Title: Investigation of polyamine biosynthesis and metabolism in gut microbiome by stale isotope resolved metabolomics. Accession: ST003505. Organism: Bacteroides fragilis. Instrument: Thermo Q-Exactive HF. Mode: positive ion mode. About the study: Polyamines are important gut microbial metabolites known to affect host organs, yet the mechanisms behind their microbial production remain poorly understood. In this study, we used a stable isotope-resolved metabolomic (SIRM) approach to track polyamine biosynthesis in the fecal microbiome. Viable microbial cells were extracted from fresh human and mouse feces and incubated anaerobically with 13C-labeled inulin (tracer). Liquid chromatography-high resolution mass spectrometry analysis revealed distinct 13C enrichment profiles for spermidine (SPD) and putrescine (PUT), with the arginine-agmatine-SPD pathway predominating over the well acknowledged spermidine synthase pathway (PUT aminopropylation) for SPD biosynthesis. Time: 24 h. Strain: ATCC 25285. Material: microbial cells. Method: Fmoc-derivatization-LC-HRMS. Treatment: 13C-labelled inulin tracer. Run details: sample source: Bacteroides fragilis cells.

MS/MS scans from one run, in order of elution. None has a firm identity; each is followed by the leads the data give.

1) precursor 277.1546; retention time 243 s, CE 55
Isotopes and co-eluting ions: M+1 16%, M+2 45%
{"Mz": [69.0706,72.0451,73.0404,81.0704,84.0450,84.0815,86.0970,91.0548,97.0082,103.0545,107.0496,114.0918,119.0494,120.0811,121.0650,124.0188,135.0681,136.0758,146.0604,148.0758,166.0863,171.1129,198.9341,204.1382,204.7561,209.0391,227.0492,242.9602], "y": [29,86,31,29,202,70,192,227,39,36,776,87,213,542,69,110,30,1000,30,73,31,72,39,109,71,40,97,39], "ion": ["","C3H6NO+","","","C4H6NO+","C5H10N+","C5H12N+","C7H7+","","","C7H7O+","C6H12NO+","C8H7O+","C8H10N+","C8H9O+","","","C8H10NO+","","C9H10NO+","","C8H15N2O2+","","C13H18NO+","","","",""]}
Interpretation: [M+H]+ of C15H20N2O3; probably Cyclo(Tyr-Leu), CC(C)CC1NC(=O)C(Cc2ccc(O)cc2)NC1=O or a near isomer. Likely class: Carboxylic acids and derivatives. (p = 0.76).
Possible structures for C15H20N2O3 [M+H]+ (probability): Cyclo(Tyr-Leu), CC(C)CC1NC(=O)C(Cc2ccc(O)cc2)NC1=O (76%); CCC(C)C1NC(=O)C(Cc2ccc(O)cc2)NC1=O (6%); something else (18%)

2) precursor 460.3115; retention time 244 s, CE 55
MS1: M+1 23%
{"Mz": [55.0187,70.0659,70.9283,71.0970,73.0291,73.9902,74.1058,81.0706,84.0813,87.0445,89.0603,95.0858,99.0446,101.0238,102.0920,110.0716,115.0393,118.0558,123.1170,133.0862,145.0495,159.0652,189.0760,207.8174,207.8271,216.1228,246.1335,364.8178], "y": [87,118,88,97,197,103,86,464,537,131,774,104,1000,574,420,126,333,104,347,95,313,297,441,104,169,209,313,84], "ion": ["C3H3O+","","","","C3H5O2+","","","C6H9+","","C4H7O2+","C4H9O2+","C7H11+","C5H7O2+","C4H5O3+","","","C5H7O3+","","C9H15+","C6H13O3+","C6H9O4+","C7H11O4+","C8H13O5+","","","","",""]}
Interpretation: Ion formula C20H46NO10+; adduct and structure open. This scan alone may not settle the call. (p = 0.97)

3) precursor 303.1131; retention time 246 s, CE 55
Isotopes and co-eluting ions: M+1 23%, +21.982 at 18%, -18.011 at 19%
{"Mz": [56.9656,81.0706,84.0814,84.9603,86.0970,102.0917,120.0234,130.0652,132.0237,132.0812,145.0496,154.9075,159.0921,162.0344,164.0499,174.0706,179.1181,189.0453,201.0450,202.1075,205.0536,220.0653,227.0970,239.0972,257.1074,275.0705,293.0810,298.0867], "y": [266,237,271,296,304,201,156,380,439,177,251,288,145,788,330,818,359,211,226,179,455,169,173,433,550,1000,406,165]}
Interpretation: Losses from the precursor: CH2O2 + H2O to 239.0972, C5H7NO3 to 174.0706. Fragments with one fitting formula: 132.0812 C9H10N+, 102.0917 C5H12NO+, 86.0970 C5H12N+, 84.0814 C5H10N+, 81.0706 C6H9+. Commonly read as 86.0970 (leucine or isoleucine immonium), 84.0814 (lysine or pipecolate immonium), though other structures fit. No confident formula. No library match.

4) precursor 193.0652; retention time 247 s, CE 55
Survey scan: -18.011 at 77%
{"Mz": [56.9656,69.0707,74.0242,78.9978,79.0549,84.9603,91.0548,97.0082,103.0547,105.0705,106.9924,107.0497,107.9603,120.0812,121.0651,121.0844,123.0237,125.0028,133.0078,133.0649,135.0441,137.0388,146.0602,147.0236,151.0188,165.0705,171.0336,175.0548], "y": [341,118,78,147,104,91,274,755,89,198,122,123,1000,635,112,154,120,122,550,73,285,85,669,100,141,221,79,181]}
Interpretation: Reads as calcium adduct ion (CaC8H13N2O+). (p = 0.60)

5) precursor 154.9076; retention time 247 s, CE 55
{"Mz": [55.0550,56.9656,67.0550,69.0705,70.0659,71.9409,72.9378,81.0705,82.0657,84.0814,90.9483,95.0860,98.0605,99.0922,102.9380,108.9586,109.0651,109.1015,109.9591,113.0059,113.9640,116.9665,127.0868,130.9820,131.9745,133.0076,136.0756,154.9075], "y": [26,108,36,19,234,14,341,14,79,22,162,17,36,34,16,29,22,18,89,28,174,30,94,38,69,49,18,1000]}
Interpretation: No confident formula. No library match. The spectrum may be mixed.

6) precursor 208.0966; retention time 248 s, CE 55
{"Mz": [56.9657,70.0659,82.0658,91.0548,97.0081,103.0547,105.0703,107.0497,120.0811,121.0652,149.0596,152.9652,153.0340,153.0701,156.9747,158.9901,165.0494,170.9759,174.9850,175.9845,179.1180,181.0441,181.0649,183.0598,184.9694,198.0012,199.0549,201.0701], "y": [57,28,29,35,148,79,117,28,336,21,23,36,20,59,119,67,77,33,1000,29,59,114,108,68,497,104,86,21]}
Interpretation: Likely formula C11H13NO3 ([M+H]+, ion C11H14NO3+). Some main peaks are unassigned, so the spectrum may be mixed. The spectrum may be mixed.

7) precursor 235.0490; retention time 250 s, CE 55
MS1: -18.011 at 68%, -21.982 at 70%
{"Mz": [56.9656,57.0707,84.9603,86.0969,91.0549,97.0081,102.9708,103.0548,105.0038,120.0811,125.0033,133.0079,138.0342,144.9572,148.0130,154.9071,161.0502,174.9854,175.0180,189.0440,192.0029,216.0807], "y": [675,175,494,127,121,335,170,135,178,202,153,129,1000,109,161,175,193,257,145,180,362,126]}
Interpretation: Losses from the precursor: CH2O2 to 189.0440, C2H2O3 to 161.0502. Fragments with one fitting formula: 103.0548 C8H7+, 86.0969 C5H12N+. No confident formula. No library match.

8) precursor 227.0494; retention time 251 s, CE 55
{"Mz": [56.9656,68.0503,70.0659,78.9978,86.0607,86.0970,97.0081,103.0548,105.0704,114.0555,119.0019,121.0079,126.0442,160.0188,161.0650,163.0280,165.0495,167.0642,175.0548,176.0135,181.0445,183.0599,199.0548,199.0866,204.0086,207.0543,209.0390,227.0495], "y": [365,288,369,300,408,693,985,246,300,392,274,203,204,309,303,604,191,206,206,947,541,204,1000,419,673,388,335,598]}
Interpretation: Losses from the precursor: H2O to 209.0390, CO to 199.0548, CH2O2 to 181.0445. Fragments with one fitting formula: 114.0555 C5H8NO2+, 105.0704 C8H9+, 103.0548 C8H7+, 86.0607 C4H8NO+, 70.0659 C4H8N+. Commonly read as 70.0659 (proline immonium), though other structures fit. No confident formula. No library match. The spectrum may be mixed.

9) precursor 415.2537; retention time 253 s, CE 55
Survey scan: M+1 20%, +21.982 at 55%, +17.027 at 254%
{"Mz": [81.0705,84.0815,86.0971,87.0447,89.0603,99.0446,107.0703,115.0392,123.1171,133.0863,145.0498,155.8882,159.0655,177.0228,195.0331,202.1089,202.9003,214.7729,216.1231,223.0279,285.1129,285.3478,294.6982,303.1232,304.8699,365.1068,384.1508,395.6968], "y": [121,80,35,94,1000,89,57,45,62,94,62,45,72,111,102,33,207,34,49,34,77,32,35,100,147,38,34,38], "ion": ["C6H9+","","","C4H7O2+","C4H9O2+","C5H7O2+","C4H11O3+","C5H7O3+","C9H15+","C6H13O3+","C6H9O4+","","C7H11O4+","","","","","","","","","","","","","","",""]}
Interpretation: Tentatively Nonaethylene glycol, OCCOCCOCCOCCOCCOCCOCCOCCOCCO (C18H38O10, [M+H]+). Likely class: Organooxygen compounds. (p = 0.59).
Possible structures for C18H38O10 [M+H]+ (probability): Nonaethylene glycol, OCCOCCOCCOCCOCCOCCOCCOCCOCCO (59%); something else (41%)

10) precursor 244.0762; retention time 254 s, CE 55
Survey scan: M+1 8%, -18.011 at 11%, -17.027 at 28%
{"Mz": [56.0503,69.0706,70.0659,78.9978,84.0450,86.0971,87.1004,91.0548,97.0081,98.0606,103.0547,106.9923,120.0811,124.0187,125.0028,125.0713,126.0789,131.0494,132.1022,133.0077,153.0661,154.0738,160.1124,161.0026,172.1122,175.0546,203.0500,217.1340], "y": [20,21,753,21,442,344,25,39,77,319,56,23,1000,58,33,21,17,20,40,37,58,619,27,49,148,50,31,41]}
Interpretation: Fragments with one fitting formula: 120.0811 C8H10N+, 103.0547 C8H7+, 98.0606 C5H8NO+, 86.0971 C5H12N+, 84.0450 C4H6NO+, 70.0659 C4H8N+. Commonly read as 120.0811 (phenylalanine immonium), 86.0971 (leucine or isoleucine immonium), 84.0450 (glutamate or glutamine fragment), though other structures fit. No confident formula. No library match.

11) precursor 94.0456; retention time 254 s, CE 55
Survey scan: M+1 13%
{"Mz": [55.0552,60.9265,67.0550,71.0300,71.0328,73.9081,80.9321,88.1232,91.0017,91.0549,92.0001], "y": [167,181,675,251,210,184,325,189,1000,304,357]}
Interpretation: No confident formula. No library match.

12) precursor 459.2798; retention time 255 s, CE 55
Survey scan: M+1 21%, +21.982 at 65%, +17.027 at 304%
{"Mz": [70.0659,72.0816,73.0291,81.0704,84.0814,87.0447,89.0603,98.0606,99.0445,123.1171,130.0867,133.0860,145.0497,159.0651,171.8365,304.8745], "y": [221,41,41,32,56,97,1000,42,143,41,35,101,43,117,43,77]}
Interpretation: Fragments with one fitting formula: 99.0445 C5H7O2+, 89.0603 C4H9O2+, 87.0447 C4H7O2+, 84.0814 C5H10N+, 70.0659 C4H8N+. Commonly read as 89.0603 (polyethylene glycol unit), 70.0659 (proline immonium), though other structures fit. No confident formula. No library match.

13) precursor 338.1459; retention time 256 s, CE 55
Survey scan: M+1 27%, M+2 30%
{"Mz": [56.9656,58.0659,67.0550,69.0343,70.0659,81.0705,82.0738,84.0814,84.9603,95.0861,97.0289,99.0446,102.0918,115.0389,122.0548,123.0582,123.1169,136.0619,145.0497,156.8639,168.1547,177.0225,195.0334,196.8797,202.1075,257.9248], "y": [32,36,45,128,44,147,41,96,118,34,62,62,47,27,220,98,58,1000,98,25,26,82,53,28,87,30], "ion": ["","","C5H7+","C4H5O+","C4H8N+","C6H9+","","C5H10N+","","","C5H5O2+","C5H7O2+","C5H12NO+","","","","C9H15+","","C6H9O4+","","","","","","C9H16NO4+",""]}
Interpretation: Likely formula C14H19N5O5 ([M+H]+, ion C14H20N5O5+). Likely class: Purine nucleosides. (p = 0.88)

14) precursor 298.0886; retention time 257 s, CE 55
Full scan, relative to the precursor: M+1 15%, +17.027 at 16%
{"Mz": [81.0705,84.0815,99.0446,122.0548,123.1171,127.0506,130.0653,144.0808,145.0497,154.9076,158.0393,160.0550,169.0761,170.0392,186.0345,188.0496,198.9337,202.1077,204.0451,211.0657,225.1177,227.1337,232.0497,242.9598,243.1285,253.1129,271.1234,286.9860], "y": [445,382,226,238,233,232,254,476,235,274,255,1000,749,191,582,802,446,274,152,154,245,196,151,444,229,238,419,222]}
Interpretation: Fragments with one fitting formula: 130.0653 C9H8N+, 99.0446 C5H7O2+, 84.0815 C5H10N+, 81.0705 C6H9+. Commonly read as 130.0653 (indole methylene), 84.0815 (lysine or pipecolate immonium), though other structures fit. No confident formula. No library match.

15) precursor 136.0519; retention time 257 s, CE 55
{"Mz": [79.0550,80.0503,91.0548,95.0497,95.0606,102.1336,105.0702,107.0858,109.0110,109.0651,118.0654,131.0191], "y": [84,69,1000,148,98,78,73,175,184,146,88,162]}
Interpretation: Fragments with one fitting formula: 95.0497 C6H7O+, 91.0548 C7H7+, 80.0503 C5H6N+, 79.0550 C6H7+. Commonly read as 91.0548 (benzyl or tropylium), though other structures fit. No confident formula. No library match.

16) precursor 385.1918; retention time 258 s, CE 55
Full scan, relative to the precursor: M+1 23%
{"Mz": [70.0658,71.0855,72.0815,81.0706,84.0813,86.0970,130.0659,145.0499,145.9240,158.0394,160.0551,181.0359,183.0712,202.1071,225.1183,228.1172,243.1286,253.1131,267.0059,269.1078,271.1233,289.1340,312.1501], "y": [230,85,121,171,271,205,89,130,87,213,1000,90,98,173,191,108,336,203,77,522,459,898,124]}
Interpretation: Fragments with one fitting formula: 145.0499 C6H9O4+, 130.0659 C9H8N+, 86.0970 C5H12N+, 84.0813 C5H10N+, 81.0706 C6H9+, 72.0815 C4H10N+, 71.0855 C5H11+, 70.0658 C4H8N+. Commonly read as 86.0970 (leucine or isoleucine immonium), 84.0813 (lysine or pipecolate immonium), 70.0658 (proline immonium), though other structures fit. No confident formula. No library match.

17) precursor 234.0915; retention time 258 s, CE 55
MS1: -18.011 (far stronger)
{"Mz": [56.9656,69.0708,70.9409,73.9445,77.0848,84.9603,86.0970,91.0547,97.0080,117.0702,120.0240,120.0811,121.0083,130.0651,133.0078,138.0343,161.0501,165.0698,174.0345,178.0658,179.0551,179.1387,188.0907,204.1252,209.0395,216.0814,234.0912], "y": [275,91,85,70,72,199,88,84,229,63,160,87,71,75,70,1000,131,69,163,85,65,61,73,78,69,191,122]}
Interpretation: Reads as calcium adduct ion (CaC10H16N3O+). (p = 0.52)

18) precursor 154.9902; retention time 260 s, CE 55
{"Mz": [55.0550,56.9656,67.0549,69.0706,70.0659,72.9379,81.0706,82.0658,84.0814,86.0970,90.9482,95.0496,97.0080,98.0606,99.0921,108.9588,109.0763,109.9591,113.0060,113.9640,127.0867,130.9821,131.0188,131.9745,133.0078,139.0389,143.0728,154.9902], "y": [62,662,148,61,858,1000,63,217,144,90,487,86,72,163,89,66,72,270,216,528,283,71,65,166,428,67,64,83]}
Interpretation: Reads as iron adduct ion (FeC4H7N2O+). (p = 0.95) The spectrum may be mixed.

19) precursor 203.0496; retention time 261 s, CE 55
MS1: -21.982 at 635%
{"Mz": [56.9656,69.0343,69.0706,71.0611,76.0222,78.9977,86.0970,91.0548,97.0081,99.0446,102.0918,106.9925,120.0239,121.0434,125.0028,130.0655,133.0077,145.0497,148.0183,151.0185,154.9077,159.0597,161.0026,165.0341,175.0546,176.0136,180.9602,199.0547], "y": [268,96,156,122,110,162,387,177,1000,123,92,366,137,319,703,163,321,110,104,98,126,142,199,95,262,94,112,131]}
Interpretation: Losses from the precursor: CO to 175.0546, C3H6 to 161.0026, CO2 to 159.0597, C6H6 to 125.0028. Fragments with one fitting formula: 130.0655 C9H8N+, 99.0446 C5H7O2+, 71.0611 C3H7N2+, 69.0706 C5H9+. Commonly read as 130.0655 (indole methylene), though other structures fit. No confident formula. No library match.
